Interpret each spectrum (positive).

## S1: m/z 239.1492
59.0496: 431 <C3H7O+>
89.0598: 1000 <C4H9O2+>
95.0492: 192 <C6H7O+>
105.0336: 801 <C7H5O+>
111.0807: 249 <C7H11O+>
133.0860: 464 <C6H13O3+>
137.0236: 216
151.0754: 170 <C9H11O2+>
163.0755: 778
175.0756: 244
179.0702: 478
193.0857: 289
221.0805: 398
221.1164: 178
-> [M+H]+ of C10H22O6; probably pentaethylene glycol, OCCOCCOCCOCCOCCO or a near isomer. It comes off at 62 s.
Candidates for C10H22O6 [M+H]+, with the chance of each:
- pentaethylene glycol, OCCOCCOCCOCCOCCO, p=46%
- other, p=54%

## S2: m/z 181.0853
71.0494: 185 <C4H7O+>
93.0700: 272 <C7H9+>
95.0492: 485 <C6H7O+>
99.0441: 1000 <C5H7O2+>
107.0855: 163 <C8H11+>
111.0442: 174 <C6H7O2+>
121.0648: 267 <C8H9O+>
123.0440: 504 <C7H7O2+>
135.0805: 830 <C9H11O+>
136.0757: 231
138.0548: 179
139.0754: 269 <C8H11O2+>
163.0755: 831 <C10H11O2+>
181.0853: 691 <C10H13O3+ (precursor)>
-> Ion formula C10H13O3+; adduct and structure open. This scan alone may not settle the call. It comes off at 45 s.

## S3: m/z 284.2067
89.0598: 804 <C4H9O2+>
90.0631: 50
99.0441: 51 <C5H7O2+>
121.0287: 68
133.0860: 682 <C6H13O3+>
134.0891: 45
177.1124: 109
223.0941: 98
225.0907: 43
239.1490: 1000 <C10H23O6+>
240.1526: 119
253.0849: 81
-> Tentatively 3,6,9,12,15-Pentaoxaheptadecan-1-ol, CCOCCOCCOCCOCCOCCO (C12H26O6, [M+NH4]+). Likely class: Organooxygen compounds. It comes off at 49 s.
Candidates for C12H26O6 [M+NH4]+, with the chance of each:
- 3,6,9,12,15-Pentaoxaheptadecan-1-ol, CCOCCOCCOCCOCCOCCO, p=53%
- other, p=47%

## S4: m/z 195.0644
58.0656: 214
79.0544: 204 <C6H7+>
107.0493: 310 <C7H7O+>
107.0857: 245 <C8H11+>
125.0599: 241 <C7H9O2+>
133.0284: 195 <C8H5O2+>
135.0441: 1000 <C8H7O2+>
135.0804: 243
149.0599: 305 <C9H9O2+>
149.0963: 316
153.0547: 279 <C8H9O3+>
165.0548: 638 <C9H9O3+>
177.0547: 250 <C10H9O3+>
195.0640: 429 <C10H11O4+ (precursor)>
-> Likely formula C10H10O4 ([M+H]+, ion C10H11O4+). It comes off at 46 s.

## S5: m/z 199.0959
93.0699: 125 <C7H9+>
94.0652: 105
95.0492: 327 <C6H7O+>
107.0492: 193 <C7H7O+>
111.0804: 100 <C7H11O+>
123.0805: 130
126.0914: 238
135.0804: 255 <C9H11O+>
139.0754: 138 <C8H11O2+>
153.0911: 156 <C9H13O2+>
154.0863: 1000
163.0755: 143 <C10H11O2+>
181.0860: 214 <C10H13O3+>
199.0950: 106 <C10H15O4+ (precursor)>
-> Likely formula C10H14O4 ([M+H]+, ion C10H15O4+). This scan alone may not settle the call. It comes off at 65 s.

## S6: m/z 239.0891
59.0496: 125 <C3H7O+>
89.0598: 53 <C4H9O2+>
95.0491: 53 <C6H7O+>
105.0336: 202 <C7H5O+>
123.0436: 31 <C7H7O2+>
143.0341: 45 <C6H7O4+>
157.0497: 261 <C7H9O4+>
163.0755: 224 <C10H11O2+>
165.0551: 35 <C9H9O3+>
175.0603: 36 <C7H11O5+>
177.0885: 33 <C9H14NaO2+>
181.0492: 34
221.0787: 49 <C10H14NaO4+>
239.0892: 1000 <C10H16NaO5+ (precursor)>
-> Tentative composition C10H16NaO5+. This scan alone may not settle the call. It comes off at 46 s.

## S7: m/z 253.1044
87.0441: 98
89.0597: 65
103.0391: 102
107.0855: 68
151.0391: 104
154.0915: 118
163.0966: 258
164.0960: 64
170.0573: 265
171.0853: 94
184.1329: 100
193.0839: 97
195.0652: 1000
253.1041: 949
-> Tentative composition C11H18NaO5+. It comes off at 52 s.

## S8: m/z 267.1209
81.0700: 49 <C6H9+>
85.0285: 40 <C4H5O2+>
95.0491: 46 <C6H7O+>
99.0441: 72 <C5H7O2+>
102.0549: 51
109.0647: 50 <C7H9O+>
125.0597: 46 <C7H9O2+>
209.0785: 93 <C9H14NaO4+>
225.9559: 69
243.9659: 113
249.1222: 45
249.1488: 48
261.0187: 40
267.1208: 1000 <C12H20NaO5+ (precursor)>
-> Tentative composition C12H20NaO5+. This scan alone may not settle the call. It comes off at 41 s.

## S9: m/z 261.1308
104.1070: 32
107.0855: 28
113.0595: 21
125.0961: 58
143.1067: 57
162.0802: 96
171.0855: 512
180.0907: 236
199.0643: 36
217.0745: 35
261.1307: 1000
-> Fragments with one fitting formula: 107.0855 C8H11+, 104.1070 C5H14NO+. It comes off at 51 s.

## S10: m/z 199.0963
93.0700: 105 <C7H9+>
95.0491: 671 <C6H7O+>
99.0804: 141 <C6H11O+>
109.0648: 145 <C7H9O+>
111.0804: 91 <C7H11O+>
123.0440: 235 <C7H7O2+>
135.0804: 133 <C9H11O+>
139.0755: 114 <C8H11O2+>
140.0468: 1000
153.0911: 182 <C9H13O2+>
154.0860: 265
155.0704: 244 <C8H11O3+>
171.0855: 112
181.0859: 99 <C10H13O3+>
-> Likely formula C10H14O4 ([M+H]+, ion C10H15O4+). This scan alone may not settle the call. It comes off at 51 s.

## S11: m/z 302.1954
85.0285: 94 <C4H5O2+>
102.0914: 685 <C5H12NO+>
104.1070: 908 <C5H14NO+>
105.1105: 56
123.0441: 152 <C7H7O2+>
123.1169: 174 <C9H15+>
137.0598: 359 <C8H9O2+>
139.0390: 140 <C7H7O3+>
141.0546: 64 <C7H9O3+>
147.0441: 67 <C9H7O2+>
151.0391: 358 <C8H7O3+>
165.0547: 66 <C9H9O3+>
211.0601: 112
302.1956: 1000 <C15H28NO5+ (precursor)>
-> Tentative composition C15H28NO5+. This scan alone may not settle the call. It comes off at 42 s.

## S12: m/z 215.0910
71.0495: 280 <C4H7O+>
81.0700: 279 <C6H9+>
95.0492: 172 <C6H7O+>
99.0441: 459 <C5H7O2+>
109.0648: 268 <C7H9O+>
127.1118: 421 <C8H15O+>
137.0599: 200 <C8H9O2+>
151.0756: 206 <C9H11O2+>
155.1068: 360
167.0705: 158 <C9H11O3+>
179.0702: 127 <C10H11O3+>
179.1067: 131
197.1170: 181
198.0915: 1000
-> Likely formula C10H14O5 ([M+H]+, ion C10H15O5+). This scan alone may not settle the call. It comes off at 42 s.

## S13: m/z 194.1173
58.0656: 162 <C3H8N+>
89.0597: 108
93.0700: 79 <C7H9+>
107.0493: 105 <C7H7O+>
107.0855: 152 <C8H11+>
118.0463: 212
135.0441: 559 <C8H7O2+>
135.0803: 156 <C9H11O+>
138.0663: 93
149.0600: 102 <C9H9O2+>
149.0963: 145 <C10H13O+>
165.0547: 95
177.0901: 81 <C11H13O2+>
194.1176: 1000 <C11H16NO2+ (precursor)>
-> Likely formula C11H15NO2 ([M+H]+, ion C11H16NO2+). It comes off at 54 s.

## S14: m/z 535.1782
90.0041: 58
123.0436: 72 <C7H7O2+>
139.0391: 78
145.0162: 71
175.0367: 366
446.0758: 79
535.1782: 1000 <C25H26F3N4O6+ (precursor)>
-> Tentatively O=[N+]([O-])c1cn2c(n1)OC(COc1ccc(N3CCC(OCc4ccc(OC(F)(F)F)cc4)CC3)cc1)C2 (C25H25F3N4O6, [M+H]+). This scan alone may not settle the call. It comes off at 43 s.
Candidates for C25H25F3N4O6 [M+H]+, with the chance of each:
- O=[N+]([O-])c1cn2c(n1)OC(COc1ccc(N3CCC(OCc4ccc(OC(F)(F)F)cc4)CC3)cc1)C2, p=53%
- other, p=47%

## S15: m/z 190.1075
81.0701: 189 <C6H9+>
93.0699: 210 <C7H9+>
99.0441: 355 <C5H7O2+>
105.0699: 185
107.0855: 137
109.0647: 210 <C7H9O+>
127.0754: 375 <C7H11O2+>
137.0598: 926 <C8H9O2+>
145.1011: 195
147.1169: 565
155.0704: 415 <C8H11O3+>
167.9769: 201
171.1167: 170
173.0810: 1000 <C8H13O4+>
-> Likely formula C8H12O4 ([M+NH4]+, ion C8H16NO4+). This scan alone may not settle the call. It comes off at 64 s.

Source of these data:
Sample origin: Homo sapiens
Instrument: Q Exactive
Method: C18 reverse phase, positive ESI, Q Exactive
Material: oral cavity swab
Extract: ethanol-water (9:1)
Time: day 8
